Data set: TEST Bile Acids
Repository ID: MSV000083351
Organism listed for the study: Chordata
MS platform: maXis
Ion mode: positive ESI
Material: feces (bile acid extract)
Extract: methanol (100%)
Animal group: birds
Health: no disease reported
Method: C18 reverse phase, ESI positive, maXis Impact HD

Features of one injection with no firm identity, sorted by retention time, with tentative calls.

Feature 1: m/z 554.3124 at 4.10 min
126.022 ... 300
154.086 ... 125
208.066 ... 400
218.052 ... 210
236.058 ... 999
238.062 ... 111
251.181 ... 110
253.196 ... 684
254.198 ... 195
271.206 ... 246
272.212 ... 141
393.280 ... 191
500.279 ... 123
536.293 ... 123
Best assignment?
Best ion formula, uncertain: C29H48NO7S+.

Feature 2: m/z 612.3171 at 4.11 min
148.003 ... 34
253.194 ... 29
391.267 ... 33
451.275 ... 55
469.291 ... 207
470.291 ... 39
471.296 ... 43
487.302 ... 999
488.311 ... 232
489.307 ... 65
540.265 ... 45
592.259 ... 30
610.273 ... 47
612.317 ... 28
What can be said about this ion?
Likely formula C29H51NO9S ([M+Na]+, ion C29H51NNaO9S+). Likely class: Steroids and steroid derivatives. Confidence 0.78.
Peak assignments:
- 487.302 = C27H44NaO6+
- 488.311 = C27H45NaO6+•
- 612.317 = precursor

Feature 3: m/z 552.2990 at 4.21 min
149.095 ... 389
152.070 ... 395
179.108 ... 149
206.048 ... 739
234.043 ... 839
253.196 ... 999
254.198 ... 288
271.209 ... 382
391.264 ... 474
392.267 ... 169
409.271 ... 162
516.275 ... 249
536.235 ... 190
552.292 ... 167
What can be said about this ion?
Best ion formula, uncertain: C29H46NO7S+. Confidence 0.66.
Peak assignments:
- 149.095 = C10H13O+
- 152.070 = C8H10NO2+
- 206.048 = C7H12NO4S+
- 234.043 = C8H12NO5S+
- 271.209 = C16H31OS+
- 391.264 = C27H35O2+
- 552.292 = precursor

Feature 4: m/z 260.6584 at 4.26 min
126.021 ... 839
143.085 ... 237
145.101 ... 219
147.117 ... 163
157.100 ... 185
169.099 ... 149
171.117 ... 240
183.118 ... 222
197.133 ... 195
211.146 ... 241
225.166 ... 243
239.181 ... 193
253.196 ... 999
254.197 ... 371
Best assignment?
No confident formula. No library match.

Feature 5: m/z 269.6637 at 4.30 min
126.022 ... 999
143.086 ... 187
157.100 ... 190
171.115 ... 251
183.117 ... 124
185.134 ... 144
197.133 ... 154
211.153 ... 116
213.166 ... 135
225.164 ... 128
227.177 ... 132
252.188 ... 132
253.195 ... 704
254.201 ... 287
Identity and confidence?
No confident formula. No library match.

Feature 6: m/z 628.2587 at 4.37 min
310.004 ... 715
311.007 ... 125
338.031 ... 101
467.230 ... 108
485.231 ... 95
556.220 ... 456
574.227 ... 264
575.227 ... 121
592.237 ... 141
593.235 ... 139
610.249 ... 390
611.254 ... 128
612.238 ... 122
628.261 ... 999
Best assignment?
Precursor loses H2O to 610.249, 2 H2O to 592.237, 3 H2O to 574.227. Ranked ion formulas (unconfirmed): C33H40ClFN3O6+ (score 0.50, explains 73%); C32H40FN3O7P+ (score 0.50, explains 73%). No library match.

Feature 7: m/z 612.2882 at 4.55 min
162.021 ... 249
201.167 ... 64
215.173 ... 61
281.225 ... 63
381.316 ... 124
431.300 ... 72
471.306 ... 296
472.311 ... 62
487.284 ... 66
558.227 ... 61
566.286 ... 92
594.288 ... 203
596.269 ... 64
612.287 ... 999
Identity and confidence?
No confident formula. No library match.

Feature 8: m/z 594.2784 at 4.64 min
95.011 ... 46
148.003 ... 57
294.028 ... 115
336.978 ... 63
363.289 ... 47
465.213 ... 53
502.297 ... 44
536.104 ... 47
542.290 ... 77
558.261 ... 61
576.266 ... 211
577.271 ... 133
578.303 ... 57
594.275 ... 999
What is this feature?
Best ion formula, uncertain: C30H41N3NaO8+.
